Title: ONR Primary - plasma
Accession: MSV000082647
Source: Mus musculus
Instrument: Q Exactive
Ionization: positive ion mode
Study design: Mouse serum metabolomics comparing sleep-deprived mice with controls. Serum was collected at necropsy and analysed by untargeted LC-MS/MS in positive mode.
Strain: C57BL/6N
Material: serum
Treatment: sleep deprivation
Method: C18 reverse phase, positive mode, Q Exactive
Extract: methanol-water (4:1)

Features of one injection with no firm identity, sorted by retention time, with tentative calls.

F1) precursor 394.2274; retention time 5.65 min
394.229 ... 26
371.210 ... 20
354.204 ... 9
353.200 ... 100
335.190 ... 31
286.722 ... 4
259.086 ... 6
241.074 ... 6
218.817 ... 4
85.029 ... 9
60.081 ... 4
Ranked ion formulas (unconfirmed): C18H36NO6S+ (score 0.11, explains 62%). Low-mass fragments fit 85.029 C4H5O2+.

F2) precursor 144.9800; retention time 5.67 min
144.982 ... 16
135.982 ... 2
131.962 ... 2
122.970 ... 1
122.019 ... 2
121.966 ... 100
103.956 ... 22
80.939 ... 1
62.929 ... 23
Likely inorganic or metal-containing ion. A better scan would help confirm this.

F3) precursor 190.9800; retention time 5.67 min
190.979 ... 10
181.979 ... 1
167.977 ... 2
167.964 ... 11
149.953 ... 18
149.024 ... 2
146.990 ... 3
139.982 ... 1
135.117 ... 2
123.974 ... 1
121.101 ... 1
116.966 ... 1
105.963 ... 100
Likely inorganic or metal-containing ion.

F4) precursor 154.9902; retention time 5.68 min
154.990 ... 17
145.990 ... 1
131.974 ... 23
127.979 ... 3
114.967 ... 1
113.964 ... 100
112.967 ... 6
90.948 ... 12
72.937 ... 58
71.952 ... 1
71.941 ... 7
Likely inorganic or metal-containing ion.

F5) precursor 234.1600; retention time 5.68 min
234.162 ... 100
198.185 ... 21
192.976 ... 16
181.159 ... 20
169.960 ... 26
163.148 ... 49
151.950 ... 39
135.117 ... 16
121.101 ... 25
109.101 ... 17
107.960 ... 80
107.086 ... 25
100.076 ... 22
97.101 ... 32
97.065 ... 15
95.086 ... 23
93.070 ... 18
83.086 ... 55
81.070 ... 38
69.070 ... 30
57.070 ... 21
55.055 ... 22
Low-mass fragments fit 163.148 C12H19+, 135.117 C10H15+, 121.101 C9H13+, 109.101 C8H13+, 107.086 C8H11+, 100.076 C5H10NO+, 97.101 C7H13+, 97.065 C6H9O+, 95.086 C7H11+, 93.070 C7H9+, 83.086 C6H11+, 81.070 C6H9+, 69.070 C5H9+, 57.070 C4H9+, 55.055 C4H7+.

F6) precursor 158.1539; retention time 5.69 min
158.154 ... 100 C9H20NO+ (precursor)
140.143 ... 5 C9H18N+ loss of H2O
135.982 ... 7
135.970 ... 13
128.951 ... 5
125.002 ... 6
117.959 ... 56
115.964 ... 5
102.091 ... 10 C5H12NO+ loss of C4H8
94.944 ... 5
84.081 ... 31 C5H10N+ loss of C4H10O
83.086 ... 32 C6H11+ loss of C3H9NO
76.933 ... 20
76.928 ... 5
70.065 ... 28 C4H8N+ loss of C5H12O
69.070 ... 53 C5H9+ loss of C4H11NO
57.070 ... 11 C4H9+
57.034 ... 6 C3H5O+
56.965 ... 6
56.050 ... 6 C3H6N+
55.935 ... 7
55.055 ... 24 C4H7+
Likely formula C9H19NO ([M+H]+, ion C9H20NO+).

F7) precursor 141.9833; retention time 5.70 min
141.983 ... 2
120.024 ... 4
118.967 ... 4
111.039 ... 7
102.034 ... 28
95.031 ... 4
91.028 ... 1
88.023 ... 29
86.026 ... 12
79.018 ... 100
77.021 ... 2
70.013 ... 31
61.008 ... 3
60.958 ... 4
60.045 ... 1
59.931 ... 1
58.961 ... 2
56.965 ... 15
Low-mass fragments fit 79.018 C5H3O+.

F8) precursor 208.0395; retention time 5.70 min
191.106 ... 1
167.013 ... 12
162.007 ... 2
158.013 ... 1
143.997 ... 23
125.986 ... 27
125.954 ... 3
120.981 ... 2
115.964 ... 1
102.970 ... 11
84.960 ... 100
Reads as calcium adduct ion (CaC7H10N3O2+).

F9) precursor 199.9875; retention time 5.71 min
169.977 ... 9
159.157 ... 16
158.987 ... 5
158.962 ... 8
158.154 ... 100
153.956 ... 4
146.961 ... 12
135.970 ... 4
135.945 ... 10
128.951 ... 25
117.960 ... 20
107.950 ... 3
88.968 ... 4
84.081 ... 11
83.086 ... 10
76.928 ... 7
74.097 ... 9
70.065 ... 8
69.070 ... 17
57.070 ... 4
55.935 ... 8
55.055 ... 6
Likely inorganic or metal-containing ion.

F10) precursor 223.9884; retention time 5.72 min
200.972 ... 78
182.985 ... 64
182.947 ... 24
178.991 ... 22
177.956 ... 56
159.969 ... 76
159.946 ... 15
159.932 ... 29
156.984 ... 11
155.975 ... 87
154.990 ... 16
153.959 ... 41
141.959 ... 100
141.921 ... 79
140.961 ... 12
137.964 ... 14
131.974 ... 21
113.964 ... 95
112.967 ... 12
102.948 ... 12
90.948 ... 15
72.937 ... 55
Likely inorganic or metal-containing ion.

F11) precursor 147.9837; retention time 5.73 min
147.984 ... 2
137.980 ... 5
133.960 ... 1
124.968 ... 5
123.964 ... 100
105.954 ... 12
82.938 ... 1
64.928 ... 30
Likely inorganic or metal-containing ion.

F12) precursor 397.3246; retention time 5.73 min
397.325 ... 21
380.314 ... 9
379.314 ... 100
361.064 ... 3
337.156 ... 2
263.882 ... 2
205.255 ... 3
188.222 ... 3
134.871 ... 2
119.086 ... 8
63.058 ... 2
Ranked ion formulas (unconfirmed): C23H45N2OS+ (score 0.21, explains 48%). Mass differences fit H2O to 379.314. Low-mass fragments fit 119.086 C9H11+.

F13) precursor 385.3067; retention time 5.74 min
385.308 ... 14 C21H41N2O4+ (precursor)
368.276 ... 4
331.265 ... 4
159.077 ... 83 C6H11N2O3+
142.050 ... 55 C6H8NO3+
130.050 ... 100 C5H8NO3+
119.048 ... 3
114.055 ... 39 C5H8NO2+
113.071 ... 7 C5H9N2O+
95.085 ... 5 C7H11+
84.044 ... 28 C4H6NO+
79.044 ... 3
Likely formula C21H40N2O4 ([M+H]+, ion C21H41N2O4+).
Ranked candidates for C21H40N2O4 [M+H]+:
- CCCCCCCCCCCCCC(=O)CCNC(CCC(N)=O)C(=O)O (in silico), p=0.14
- something else, p=0.86

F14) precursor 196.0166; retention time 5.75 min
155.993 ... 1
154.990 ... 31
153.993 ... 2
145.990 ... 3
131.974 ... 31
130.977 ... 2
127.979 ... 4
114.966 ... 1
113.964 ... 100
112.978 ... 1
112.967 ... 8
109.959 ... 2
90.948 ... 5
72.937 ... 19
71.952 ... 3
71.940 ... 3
Likely inorganic or metal-containing ion.

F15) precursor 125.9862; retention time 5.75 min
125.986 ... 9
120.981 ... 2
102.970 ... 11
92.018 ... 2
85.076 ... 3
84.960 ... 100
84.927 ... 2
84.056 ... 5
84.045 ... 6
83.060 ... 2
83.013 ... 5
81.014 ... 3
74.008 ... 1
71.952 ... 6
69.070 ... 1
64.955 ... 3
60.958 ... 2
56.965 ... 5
Reads as calcium adduct ion (CaC3H4NO2+).

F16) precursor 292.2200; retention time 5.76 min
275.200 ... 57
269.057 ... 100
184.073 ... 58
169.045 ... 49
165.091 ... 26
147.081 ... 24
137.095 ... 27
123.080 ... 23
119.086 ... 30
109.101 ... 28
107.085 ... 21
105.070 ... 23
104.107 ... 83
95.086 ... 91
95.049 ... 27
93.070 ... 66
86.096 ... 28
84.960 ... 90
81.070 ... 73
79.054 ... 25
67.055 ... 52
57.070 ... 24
Low-mass fragments fit 86.096 C5H12N+, 81.070 C6H9+, 79.054 C6H7+, 67.055 C5H7+, 57.070 C4H9+.

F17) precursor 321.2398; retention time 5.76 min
321.240 ... 100 C18H34NaO3+ (precursor)
289.179 ... 3
285.275 ... 2
233.743 ... 2
135.010 ... 2
133.101 ... 3 C10H13+
97.101 ... 3 C7H13+
95.085 ... 2 C7H11+
93.070 ... 3 C7H9+
84.960 ... 4
81.070 ... 3 C6H9+
79.055 ... 2 C6H7+
69.070 ... 2 C5H9+
67.055 ... 2 C5H7+
57.905 ... 1
54.946 ... 1
Ion formula probably C18H34NaO3+. A better scan would help confirm this.
Ranked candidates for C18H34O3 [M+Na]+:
- FA 18:1+1O, CCCCCCCCC1OC1CCCCCCCC(=O)O, p=0.38
- 12-Oxooctadecanoic acid, CCCCCCC(=O)CCCCCCCCCCC(=O)O, p=0.05
- 10-Oxooctadecanoic acid, CCCCCCCCC(=O)CCCCCCCCC(=O)O, p=0.03
- something else, p=0.54

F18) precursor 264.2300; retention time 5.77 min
264.232 ... 100 C17H30NO+ (precursor)
246.187 ... 4
245.227 ... 4
177.127 ... 3 C12H17O+ loss of C5H13N
161.132 ... 4 C12H17+
135.117 ... 9 C10H15+
133.101 ... 12 C10H13+
123.117 ... 4 C9H15+
123.080 ... 3 C8H11O+
121.101 ... 9 C9H13+
119.085 ... 10 C9H11+
109.101 ... 18 C8H13+
107.086 ... 11 C8H11+
105.070 ... 4 C8H9+
97.065 ... 4 C6H9O+
95.085 ... 22 C7H11+
93.070 ... 14 C7H9+
83.086 ... 4 C6H11+
81.070 ... 22 C6H9+
79.054 ... 7 C6H7+
67.055 ... 10 C5H7+
57.070 ... 4 C4H9+
Ion formula probably C17H30NO+.

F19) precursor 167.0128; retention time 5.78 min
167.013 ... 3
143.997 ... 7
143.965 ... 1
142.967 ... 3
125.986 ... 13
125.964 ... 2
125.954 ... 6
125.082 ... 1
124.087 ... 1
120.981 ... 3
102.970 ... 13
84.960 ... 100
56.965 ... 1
Likely inorganic or metal-containing ion.

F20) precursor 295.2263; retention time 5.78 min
295.226 ... 98 C18H31O3+ (precursor)
277.216 ... 73 C18H29O2+ loss of H2O
141.127 ... 45 C9H17O+
135.117 ... 30 C10H15+
121.101 ... 32 C9H13+
119.086 ... 31 C9H11+
109.101 ... 39 C8H13+
107.086 ... 37 C8H11+
105.070 ... 27 C8H9+
99.081 ... 35 C6H11O+
97.101 ... 32 C7H13+
95.086 ... 63 C7H11+
95.049 ... 47 C6H7O+
93.070 ... 52 C7H9+
83.086 ... 30 C6H11+
81.070 ... 83 C6H9+
79.054 ... 26 C6H7+
71.086 ... 100 C5H11+
69.070 ... 30 C5H9+
67.055 ... 53 C5H7+
57.070 ... 56 C4H9+
55.055 ... 27 C4H7+
Likely formula C18H30O3 ([M+H]+, ion C18H31O3+).

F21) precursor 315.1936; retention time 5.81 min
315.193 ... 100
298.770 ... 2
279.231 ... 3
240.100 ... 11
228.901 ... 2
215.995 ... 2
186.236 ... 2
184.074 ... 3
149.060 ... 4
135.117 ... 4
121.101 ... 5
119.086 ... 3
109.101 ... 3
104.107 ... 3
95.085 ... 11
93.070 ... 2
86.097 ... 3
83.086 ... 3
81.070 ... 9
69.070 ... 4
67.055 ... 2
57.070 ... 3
Low-mass fragments fit 135.117 C10H15+, 121.101 C9H13+, 119.086 C9H11+, 109.101 C8H13+, 104.107 C5H14NO+, 95.085 C7H11+, 93.070 C7H9+, 86.097 C5H12N+, 83.086 C6H11+, 81.070 C6H9+, 69.070 C5H9+, 67.055 C5H7+, 57.070 C4H9+. Often a marker: 104.107 (choline); isomers are possible.

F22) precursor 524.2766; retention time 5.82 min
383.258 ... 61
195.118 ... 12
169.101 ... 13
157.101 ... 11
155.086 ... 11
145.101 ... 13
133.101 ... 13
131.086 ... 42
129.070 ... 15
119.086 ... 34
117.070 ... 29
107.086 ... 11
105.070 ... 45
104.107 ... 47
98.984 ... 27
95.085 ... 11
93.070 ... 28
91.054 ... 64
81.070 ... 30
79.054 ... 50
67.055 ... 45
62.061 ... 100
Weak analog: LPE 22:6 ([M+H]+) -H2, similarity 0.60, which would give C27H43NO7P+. Ranked ion formulas (unconfirmed): C27H43NO7P+ (score 0.78, explains 97%). Top candidate: [M+H]+ of C27H42NO7P. Under C27H43NO7P+: peaks explained: 383.258 C25H35O3+, 169.101 C13H13+, 157.101 C12H13+, 155.086 C12H11+, 145.101 C11H13+, 133.101 C10H13+, 131.086 C10H11+, 129.070 C10H9+, 119.086 C9H11+, 117.070 C9H9+, 107.086 C8H11+, 105.070 C8H9+, 104.107 C5H14NO+, 98.984 H4O4P+, 95.085 C7H11+, 93.070 C7H9+, 91.054 C7H7+, 81.070 C6H9+, 79.054 C6H7+, 67.055 C5H7+, 62.061 C2H8NO+. Mass differences fit C2H8NO4P to 383.258.
